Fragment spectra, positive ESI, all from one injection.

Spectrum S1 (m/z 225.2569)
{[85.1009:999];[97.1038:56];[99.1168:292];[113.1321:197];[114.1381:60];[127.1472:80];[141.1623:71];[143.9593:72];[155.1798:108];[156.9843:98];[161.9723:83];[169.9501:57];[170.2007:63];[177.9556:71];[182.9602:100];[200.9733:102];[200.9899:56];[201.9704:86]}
The ion is C16H33+. A better scan would help confirm this. Confidence 0.92. Elutes at 8.0 min.
Peak formulas, by exact mass: m/z 155.1798 C11H23+ (loss of C5H10); m/z 141.1623 C10H21+ (loss of C6H12); m/z 127.1472 C9H19+ (loss of C7H14); m/z 113.1321 C8H17+; m/z 99.1168 C7H15+; m/z 85.1009 C6H13+

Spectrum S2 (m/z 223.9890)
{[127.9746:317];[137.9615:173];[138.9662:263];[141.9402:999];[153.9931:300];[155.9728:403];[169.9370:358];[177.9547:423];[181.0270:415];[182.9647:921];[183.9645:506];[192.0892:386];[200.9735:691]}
Likely inorganic or metal-containing ion. A better scan would help confirm this. Confidence 0.78. Elutes at 7.8 min.

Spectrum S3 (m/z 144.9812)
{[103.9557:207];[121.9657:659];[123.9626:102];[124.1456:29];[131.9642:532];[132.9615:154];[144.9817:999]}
Likely inorganic or metal-containing ion. Confidence 0.80. Elutes at 9.3 min.

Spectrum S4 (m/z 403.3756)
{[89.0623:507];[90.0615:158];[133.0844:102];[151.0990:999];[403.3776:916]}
Best ion formula, uncertain: C24H51O4+. A better scan would help confirm this. Some main peaks are unassigned, so the spectrum may be mixed. Elutes at 8.6 min.

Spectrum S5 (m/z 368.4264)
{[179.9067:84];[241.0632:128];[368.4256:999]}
Best ion formula, uncertain: C25H54N+. A better scan would help confirm this. Elutes at 8.8 min.

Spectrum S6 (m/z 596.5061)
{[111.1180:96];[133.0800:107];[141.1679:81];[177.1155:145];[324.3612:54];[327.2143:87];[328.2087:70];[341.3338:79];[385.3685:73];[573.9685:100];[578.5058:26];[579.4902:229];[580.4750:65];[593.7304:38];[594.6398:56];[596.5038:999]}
The ion is C32H70NO8+. A better scan would help confirm this. Elutes at 8.6 min.

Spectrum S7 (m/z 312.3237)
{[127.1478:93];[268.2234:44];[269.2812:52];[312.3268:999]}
Best ion formula, uncertain: C20H42NO+. Confidence 0.51. Elutes at 8.6 min.
Peak formulas, by exact mass: m/z 312.3268 precursor; m/z 269.2812 C18H37O+ (loss of C2H5N); m/z 127.1478 C9H19+

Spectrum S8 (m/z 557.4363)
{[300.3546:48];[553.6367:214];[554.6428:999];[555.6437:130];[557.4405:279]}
Best ion formula, uncertain: C30H62NaO7+. This ion alone may not settle the call. Some main peaks are unassigned, so the spectrum may be mixed. Elutes at 8.6 min.

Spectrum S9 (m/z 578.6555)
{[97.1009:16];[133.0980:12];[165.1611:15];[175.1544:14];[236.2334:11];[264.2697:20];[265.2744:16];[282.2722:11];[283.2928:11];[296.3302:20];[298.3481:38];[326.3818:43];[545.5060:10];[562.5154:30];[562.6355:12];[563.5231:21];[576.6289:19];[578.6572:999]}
Best ion formula, uncertain: C40H84N+. A better scan would help confirm this. Elutes at 9.2 min.

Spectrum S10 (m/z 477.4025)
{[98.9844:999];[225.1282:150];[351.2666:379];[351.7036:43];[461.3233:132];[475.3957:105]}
Ranked ion formulas (unconfirmed): C27H58O4P+ (80% of fragment height); C32H54NaO+ (80% of fragment height). If right, neutral C27H57O4P, [M+H]+. If C27H58O4P+: fragment formulas: 351.2666 C18H40O4P+, 98.9844 H4O4P+. Elutes at 9.0 min.

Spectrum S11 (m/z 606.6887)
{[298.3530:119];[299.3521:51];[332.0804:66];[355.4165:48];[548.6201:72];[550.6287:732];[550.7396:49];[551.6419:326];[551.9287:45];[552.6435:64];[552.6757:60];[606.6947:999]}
Best ion formula, uncertain: C42H88N+. Confidence 0.81. Elutes at 8.9 min.
Chance of each structure for C42H88N [M]+: ethyl-(2-methylpropyl)-dioctadecylazanium, CCCCCCCCCCCCCCCCCC[N+](CC)(CCCCCCCCCCCCCCCCCC)CC(C)C 0.10; tributyl(triacontyl)azanium, CCCCCCCCCCCCCCCCCCCCCCCCCCCCCC[N+](CCCC)(CCCC)CCCC 0.05; something else 0.85
Peak formulas, by exact mass: m/z 606.6947 precursor; m/z 550.6287 C38H80N+ (loss of C4H8)

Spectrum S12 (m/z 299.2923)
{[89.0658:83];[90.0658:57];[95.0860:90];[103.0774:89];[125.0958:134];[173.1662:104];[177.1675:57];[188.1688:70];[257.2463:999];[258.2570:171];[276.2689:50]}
Likely formula C19H38O2 ([M+H]+, ion C19H39O2+). Class: Fatty Acyls. Confidence 0.79. Elutes at 9.0 min.
Chance of each structure for C19H38O2 [M+H]+: Isopropyl palmitate, CCCCCCCCCCCCCCCC(=O)OC(C)C 0.38; Methyl stearate, CCCCCCCCCCCCCCCCCC(=O)OC 0.06; something else 0.56
Peak formulas, by exact mass: m/z 257.2463 C16H33O2+ (loss of C3H6); m/z 125.0958 C8H13O+; m/z 95.0860 C7H11+

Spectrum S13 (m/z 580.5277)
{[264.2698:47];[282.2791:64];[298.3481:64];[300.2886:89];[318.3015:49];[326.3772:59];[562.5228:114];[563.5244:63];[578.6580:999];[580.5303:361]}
Best ion formula, uncertain: C36H70NO4+. Elutes at 9.2 min.

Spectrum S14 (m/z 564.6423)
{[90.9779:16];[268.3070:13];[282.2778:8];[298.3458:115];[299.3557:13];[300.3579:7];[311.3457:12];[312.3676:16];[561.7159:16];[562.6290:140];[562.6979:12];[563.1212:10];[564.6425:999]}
Ranked ion formulas (unconfirmed): C39H82N+ (38% of fragment height). Elutes at 8.6 min.

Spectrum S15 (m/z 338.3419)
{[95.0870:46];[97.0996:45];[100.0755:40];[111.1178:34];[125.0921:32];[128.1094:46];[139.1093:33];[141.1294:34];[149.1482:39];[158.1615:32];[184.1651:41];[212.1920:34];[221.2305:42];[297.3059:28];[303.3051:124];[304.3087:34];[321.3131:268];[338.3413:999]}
Tentatively the lipid FA 22:1 amide (C22H43NO, [M+H]+). Confidence 0.57. Elutes at 8.4 min.
Peak formulas, by exact mass: m/z 338.3413 precursor; m/z 321.3131 C22H41O+ (loss of NH3); m/z 303.3051 C22H39+ (loss of H2O + NH3); m/z 111.1178 C8H15+; m/z 100.0755 C5H10NO+; m/z 97.0996 C7H13+; m/z 95.0870 C7H11+

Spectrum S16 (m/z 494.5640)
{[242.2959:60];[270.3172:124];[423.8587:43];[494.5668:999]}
[M]+ of C34H72N; a weak lead is Dihexadecyldimethylammonium, CCCCCCCCCCCCCCCC[N+](C)(C)CCCCCCCCCCCCCCCC or something close to it. Class: Organonitrogen compounds. Confidence 0.59. Elutes at 8.8 min.
Chance of each structure for C34H72N [M]+: Dihexadecyldimethylammonium, CCCCCCCCCCCCCCCC[N+](C)(C)CCCCCCCCCCCCCCCC 0.59; bis(2-hexyldecyl)-dimethylazanium, CCCCCCCCC(CCCCCC)C[N+](C)(C)CC(CCCCCC)CCCCCCCC 0.03; something else 0.38
Peak formulas, by exact mass: m/z 494.5668 precursor; m/z 270.3172 C18H40N+

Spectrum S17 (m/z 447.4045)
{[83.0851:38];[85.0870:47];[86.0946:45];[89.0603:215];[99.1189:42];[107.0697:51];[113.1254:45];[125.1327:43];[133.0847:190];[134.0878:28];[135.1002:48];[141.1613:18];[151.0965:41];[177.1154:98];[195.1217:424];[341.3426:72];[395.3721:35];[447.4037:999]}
By mass alone: 135.1002 C6H15O3+, 125.1327 C9H17+, 107.0697 C4H11O3+, 89.0603 C4H9O2+, 86.0946 C5H12N+, 83.0851 C6H11+. Commonly read as 89.0603 (polyethylene glycol unit), though other structures fit. Elutes at 8.6 min.

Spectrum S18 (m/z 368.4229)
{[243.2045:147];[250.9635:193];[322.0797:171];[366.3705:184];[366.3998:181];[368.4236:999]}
Best ion formula, uncertain: C25H54N+. Elutes at 9.4 min.

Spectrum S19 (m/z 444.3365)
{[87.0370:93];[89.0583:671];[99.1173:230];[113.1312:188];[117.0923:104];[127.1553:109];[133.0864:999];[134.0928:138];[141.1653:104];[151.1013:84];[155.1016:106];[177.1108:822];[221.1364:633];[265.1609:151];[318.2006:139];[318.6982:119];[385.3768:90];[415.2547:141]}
Ranked ion formulas (unconfirmed): C24H46NO6+ (67% of fragment height). By mass alone: 141.1653 C10H21+, 113.1312 C8H17+, 99.1173 C7H15+, 89.0583 C4H9O2+. Commonly read as 89.0583 (polyethylene glycol unit), though other structures fit. Elutes at 8.4 min.

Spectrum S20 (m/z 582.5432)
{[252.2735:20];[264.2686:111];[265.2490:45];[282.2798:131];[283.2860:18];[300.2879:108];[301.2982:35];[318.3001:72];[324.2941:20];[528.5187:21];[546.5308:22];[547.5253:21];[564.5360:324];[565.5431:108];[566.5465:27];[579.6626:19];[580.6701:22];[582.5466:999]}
Probably Cer 36:1;O3, C36H71NO4, as [M+H]+. Confidence 0.79. Elutes at 9.6 min.
Peak formulas, by exact mass: m/z 582.5466 precursor; m/z 564.5360 C36H70NO3+ (loss of H2O); m/z 528.5187 C36H66NO+ (loss of 3 H2O); m/z 318.3001 C18H40NO3+; m/z 300.2879 C18H38NO2+; m/z 282.2798 C18H36NO+; m/z 264.2686 C18H34N+

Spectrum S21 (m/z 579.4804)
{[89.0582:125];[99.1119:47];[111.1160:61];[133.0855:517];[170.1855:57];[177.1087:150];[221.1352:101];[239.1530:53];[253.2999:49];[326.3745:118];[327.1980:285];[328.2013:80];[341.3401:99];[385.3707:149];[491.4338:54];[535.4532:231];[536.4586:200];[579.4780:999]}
Best ion formula, uncertain: C32H67O8+. Confidence 0.58. Elutes at 8.6 min.
Chance of each structure for C32H66O8 [M+H]+: CCCCCCCCCCCCCCCCCCOCCOCCOCCOCCOCCOCCOCCO 0.37; something else 0.63
Peak formulas, by exact mass: m/z 579.4780 precursor; m/z 535.4532 C30H63O7+ (loss of C2H4O); m/z 491.4338 C28H59O6+ (loss of C4H8O2); m/z 385.3707 C24H49O3+; m/z 341.3401 C22H45O2+; m/z 327.1980 C14H31O8+; m/z 111.1160 C8H15+

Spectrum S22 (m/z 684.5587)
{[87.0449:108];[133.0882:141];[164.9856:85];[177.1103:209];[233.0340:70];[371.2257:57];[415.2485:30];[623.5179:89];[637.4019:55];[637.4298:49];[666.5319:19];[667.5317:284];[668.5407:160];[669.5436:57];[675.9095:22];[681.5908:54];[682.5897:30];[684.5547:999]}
Best ion formula, uncertain: C36H78NO10+. This ion alone may not settle the call. Confidence 0.75. Elutes at 8.6 min.
Peak formulas, by exact mass: m/z 684.5547 precursor; m/z 667.5317 C36H75O10+ (loss of NH3); m/z 415.2485 C18H39O10+; m/z 371.2257 C16H35O9+; m/z 87.0449 C4H7O2+

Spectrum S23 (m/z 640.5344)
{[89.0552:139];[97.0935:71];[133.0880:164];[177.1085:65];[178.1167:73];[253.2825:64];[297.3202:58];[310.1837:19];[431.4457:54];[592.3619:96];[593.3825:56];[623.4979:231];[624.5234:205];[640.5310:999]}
Best ion formula, uncertain: C34H74NO9+. A better scan would help confirm this. Elutes at 8.6 min.

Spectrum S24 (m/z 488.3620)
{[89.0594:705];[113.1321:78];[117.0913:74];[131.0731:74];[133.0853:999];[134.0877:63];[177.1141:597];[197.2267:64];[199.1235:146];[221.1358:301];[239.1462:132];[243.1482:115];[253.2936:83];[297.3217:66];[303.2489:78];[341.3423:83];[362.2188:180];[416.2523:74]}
By mass alone: 113.1321 C8H17+, 89.0594 C4H9O2+. Commonly read as 89.0594 (polyethylene glycol unit), though other structures fit. Elutes at 8.4 min.

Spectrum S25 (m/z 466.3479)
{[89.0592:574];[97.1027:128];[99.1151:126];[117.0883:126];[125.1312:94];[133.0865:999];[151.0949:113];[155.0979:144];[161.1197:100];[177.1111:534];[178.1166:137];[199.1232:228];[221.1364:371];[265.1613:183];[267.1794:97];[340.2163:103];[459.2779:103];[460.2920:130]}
By mass alone: 125.1312 C9H17+, 99.1151 C7H15+, 97.1027 C7H13+, 89.0592 C4H9O2+. Commonly read as 89.0592 (polyethylene glycol unit), though other structures fit. Elutes at 8.4 min.

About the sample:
Mass spectrometer: maXis
Preparation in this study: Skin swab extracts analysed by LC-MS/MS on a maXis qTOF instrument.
This injection: run type: standard; material: Aveeno body product (lotion)
Project: skin swabs
Tags: skin swabs, lesions
Repository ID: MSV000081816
